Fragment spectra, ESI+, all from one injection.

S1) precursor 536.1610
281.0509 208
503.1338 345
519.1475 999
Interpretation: Reads as siloxane background ion. A better scan would help confirm this. Elutes at 2517 s.

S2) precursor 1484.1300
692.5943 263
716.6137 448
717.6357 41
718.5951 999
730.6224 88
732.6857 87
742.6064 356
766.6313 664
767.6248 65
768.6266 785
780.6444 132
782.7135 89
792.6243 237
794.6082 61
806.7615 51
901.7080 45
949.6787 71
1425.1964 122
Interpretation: Tentative composition C84H161N2O14P2+. This ion alone may not settle the call. Much of the strong signal is not assigned to this ion. Elutes at 2522 s.

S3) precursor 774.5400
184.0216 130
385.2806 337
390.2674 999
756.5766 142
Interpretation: Tentative composition C45H77NO7P+. A better scan would help confirm this. Elutes at 2555 s.

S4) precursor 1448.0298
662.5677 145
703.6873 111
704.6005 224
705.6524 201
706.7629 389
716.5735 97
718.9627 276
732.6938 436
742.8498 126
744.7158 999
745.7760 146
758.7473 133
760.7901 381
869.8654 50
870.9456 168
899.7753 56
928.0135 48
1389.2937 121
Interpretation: Tentative composition C82H149N2O14P2+. This ion alone may not settle the call. Much of the strong signal is not assigned to this ion. Elutes at 2586 s.

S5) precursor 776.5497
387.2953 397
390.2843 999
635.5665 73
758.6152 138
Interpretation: The ion is C45H79NO7P+. A better scan would help confirm this. Elutes at 2600 s.

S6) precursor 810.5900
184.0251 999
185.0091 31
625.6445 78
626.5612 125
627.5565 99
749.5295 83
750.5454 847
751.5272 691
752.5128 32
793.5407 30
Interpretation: Tentative composition C46H85NO8P+. A better scan would help confirm this. Elutes at 2614 s.

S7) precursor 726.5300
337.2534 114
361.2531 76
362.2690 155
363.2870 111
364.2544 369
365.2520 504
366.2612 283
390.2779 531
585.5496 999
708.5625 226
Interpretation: Tentative composition C41H75NO7P+. What was isolated is the M+2 isotope of that ion. Elutes at 2626 s.

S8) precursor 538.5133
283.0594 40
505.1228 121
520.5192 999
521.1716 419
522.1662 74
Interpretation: Tentative composition C34H68NO3+. Much of the strong signal is not assigned to this ion. Elutes at 2650 s.

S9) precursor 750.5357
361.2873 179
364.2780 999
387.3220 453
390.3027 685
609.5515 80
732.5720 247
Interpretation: Tentative composition C43H77NO7P+. A better scan would help confirm this. Elutes at 2653 s.

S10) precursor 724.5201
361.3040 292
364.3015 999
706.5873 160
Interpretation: Tentative composition C41H75NO7P+. A better scan would help confirm this. Elutes at 2659 s.

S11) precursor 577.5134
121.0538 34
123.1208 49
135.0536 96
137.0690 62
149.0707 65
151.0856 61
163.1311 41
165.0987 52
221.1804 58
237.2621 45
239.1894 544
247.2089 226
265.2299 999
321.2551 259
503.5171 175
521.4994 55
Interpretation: The ion is C37H69O4+. A better scan would help confirm this. Elutes at 2672 s.

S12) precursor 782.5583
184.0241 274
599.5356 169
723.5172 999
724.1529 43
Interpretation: Tentative composition C42H82NNaO8P+. A better scan would help confirm this. Elutes at 2675 s.

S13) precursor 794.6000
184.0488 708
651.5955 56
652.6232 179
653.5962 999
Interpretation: Tentative composition C46H85NO7P+. A better scan would help confirm this. Elutes at 2680 s.

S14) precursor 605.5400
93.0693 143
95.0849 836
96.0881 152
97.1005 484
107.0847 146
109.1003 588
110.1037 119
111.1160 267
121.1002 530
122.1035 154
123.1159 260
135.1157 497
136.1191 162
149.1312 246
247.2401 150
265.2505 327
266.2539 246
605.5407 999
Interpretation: By mass alone: 149.1312 C11H17+, 135.1157 C10H15+, 123.1159 C9H15+, 121.1002 C9H13+, 111.1160 C8H15+, 109.1003 C8H13+, 97.1005 C7H13+, 95.0849 C7H11+. No formula scored well. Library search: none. Elutes at 2725 s.

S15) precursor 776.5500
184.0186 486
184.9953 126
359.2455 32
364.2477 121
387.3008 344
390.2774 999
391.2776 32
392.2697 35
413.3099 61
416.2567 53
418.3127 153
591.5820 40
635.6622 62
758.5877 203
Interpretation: Tentative composition C45H79NO7P+. A better scan would help confirm this. Elutes at 2738 s.

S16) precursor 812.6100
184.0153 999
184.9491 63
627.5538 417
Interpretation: Probably PC 38:3, C46H86NO8P, as [M+H]+. A better scan would help confirm this. Elutes at 2764 s.

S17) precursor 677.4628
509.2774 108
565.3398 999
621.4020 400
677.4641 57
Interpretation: Losses from the precursor: C4H8 to 621.4020. Fragment formulas: 621.4020 C39H58O4P+, 565.3398 C35H50O4P+. Tentative composition C43H66O4P+. Elutes at 2794 s.

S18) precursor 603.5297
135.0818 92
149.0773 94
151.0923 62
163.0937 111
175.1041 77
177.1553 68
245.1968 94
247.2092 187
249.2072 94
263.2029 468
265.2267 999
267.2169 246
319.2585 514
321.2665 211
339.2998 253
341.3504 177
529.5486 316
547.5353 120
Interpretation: The ion is C39H71O4+. A better scan would help confirm this. Elutes at 2826 s.

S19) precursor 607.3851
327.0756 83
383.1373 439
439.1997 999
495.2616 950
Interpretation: Assigned ions: 495.2616 C30H40O4P+, 439.1997 C26H32O4P+. C38H56O4P+; most likely C38H55O4P as [M+H]+. No structure assigned. Class: Organic phosphoric acids and derivatives. Elutes at 2829 s.
Possible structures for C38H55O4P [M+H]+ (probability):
- CC(C)(C)c1ccc(OP(=O)(Oc2ccc(C(C)(C)C)cc2C(C)(C)C)Oc2ccc(C(C)(C)C)cc2C(C)(C)C)cc1 (in silico) 16%
- (2-tert-butylphenyl) bis(2,4-ditert-butylphenyl) phosphate, CC(C)(C)c1ccc(OP(=O)(Oc2ccccc2C(C)(C)C)Oc2ccc(C(C)(C)C)cc2C(C)(C)C)c(C(C)(C)C)c1 4%
- other 80%

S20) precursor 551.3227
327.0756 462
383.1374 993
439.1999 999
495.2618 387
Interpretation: Losses from the precursor: C4H8 to 495.2618. Main product ions: 495.2618 C30H40O4P+, 439.1999 C26H32O4P+, 383.1374 C22H24O4P+, 327.0756 C18H16O4P+. Tentatively bis(2,4-ditert-butylphenyl) phenyl phosphate, CC(C)(C)c1ccc(OP(=O)(Oc2ccccc2)Oc2ccc(C(C)(C)C)cc2C(C)(C)C)c(C(C)(C)C)c1 or a related isomer (C34H47O4P, [M+H]+). Class: Organic phosphoric acids and derivatives. Elutes at 2837 s.
Possible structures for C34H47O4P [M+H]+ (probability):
- bis(2,4-ditert-butylphenyl) phenyl phosphate, CC(C)(C)c1ccc(OP(=O)(Oc2ccccc2)Oc2ccc(C(C)(C)C)cc2C(C)(C)C)c(C(C)(C)C)c1 34%
- other 66%

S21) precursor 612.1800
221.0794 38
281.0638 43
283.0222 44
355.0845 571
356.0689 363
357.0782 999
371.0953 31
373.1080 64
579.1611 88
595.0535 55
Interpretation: Reads as siloxane background ion. A better scan would help confirm this. Elutes at 2841 s.

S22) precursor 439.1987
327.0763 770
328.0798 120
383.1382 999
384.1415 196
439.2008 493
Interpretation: Peaks explained: 383.1382 C22H24O4P+, 327.0763 C18H16O4P+. C26H32O4P+; most likely C26H31O4P as [M+H]+. No structure assigned. Elutes at 2848 s.
Possible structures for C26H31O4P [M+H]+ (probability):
- bis(4-tert-butylphenyl) phenyl phosphate, CC(C)(C)c1ccc(OP(=O)(Oc2ccccc2)Oc2ccc(C(C)(C)C)cc2)cc1 30%
- bis(2-tert-butylphenyl) phenyl phosphate, CC(C)(C)c1ccccc1OP(=O)(Oc1ccccc1)Oc1ccccc1C(C)(C)C 12%
- (2,4-ditert-butylphenyl) diphenyl phosphate, CC(C)(C)c1ccc(OP(=O)(Oc2ccccc2)Oc2ccccc2)c(C(C)(C)C)c1 3%
- other 55%

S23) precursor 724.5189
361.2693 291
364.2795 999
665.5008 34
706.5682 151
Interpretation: Tentative composition C41H75NO7P+. Elutes at 2856 s.

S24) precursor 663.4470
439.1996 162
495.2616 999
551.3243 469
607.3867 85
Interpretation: Fragment formulas: 551.3243 C34H48O4P+, 495.2616 C30H40O4P+, 439.1996 C26H32O4P+. [M+H]+ of C42H63O4P; probably Tris(2,4-di-tert-butylphenyl)phosphate, CC(C)(C)c1ccc(OP(=O)(Oc2ccc(C(C)(C)C)cc2C(C)(C)C)Oc2ccc(C(C)(C)C)cc2C(C)(C)C)c(C(C)(C)C)c1 or a near isomer. Elutes at 2876 s.
Possible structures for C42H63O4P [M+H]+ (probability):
- Tris(2,4-di-tert-butylphenyl)phosphate, CC(C)(C)c1ccc(OP(=O)(Oc2ccc(C(C)(C)C)cc2C(C)(C)C)Oc2ccc(C(C)(C)C)cc2C(C)(C)C)c(C(C)(C)C)c1 40%
- tris(3,5-ditert-butylphenyl) phosphate, CC(C)(C)c1cc(OP(=O)(Oc2cc(C(C)(C)C)cc(C(C)(C)C)c2)Oc2cc(C(C)(C)C)cc(C(C)(C)C)c2)cc(C(C)(C)C)c1 4%
- other 56%

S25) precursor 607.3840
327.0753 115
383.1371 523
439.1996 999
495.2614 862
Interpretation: Assigned ions: 495.2614 C30H40O4P+, 439.1996 C26H32O4P+. C38H56O4P+; most likely C38H55O4P as [M+H]+. No structure assigned. Elutes at 2891 s.
Possible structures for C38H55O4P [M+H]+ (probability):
- CC(C)(C)c1ccc(OP(=O)(Oc2ccc(C(C)(C)C)cc2C(C)(C)C)Oc2ccc(C(C)(C)C)cc2C(C)(C)C)cc1 (in silico) 16%
- (2-tert-butylphenyl) bis(2,4-ditert-butylphenyl) phosphate, CC(C)(C)c1ccc(OP(=O)(Oc2ccccc2C(C)(C)C)Oc2ccc(C(C)(C)C)cc2C(C)(C)C)c(C(C)(C)C)c1 4%
- other 80%

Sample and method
Organism or sample type: Homo sapiens
Mass spectrometer: LTQ Orbitrap Velos
Preparation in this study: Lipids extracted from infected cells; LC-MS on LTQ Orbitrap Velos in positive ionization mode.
Treatment: icSARS-CoV delta ORF6 mutant infection
Strain: 2B4
Method: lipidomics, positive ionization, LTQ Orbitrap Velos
Dose: MOI 5
Time: 48 h post-infection
Material: cells
Title: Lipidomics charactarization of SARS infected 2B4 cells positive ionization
Tags: proteomics
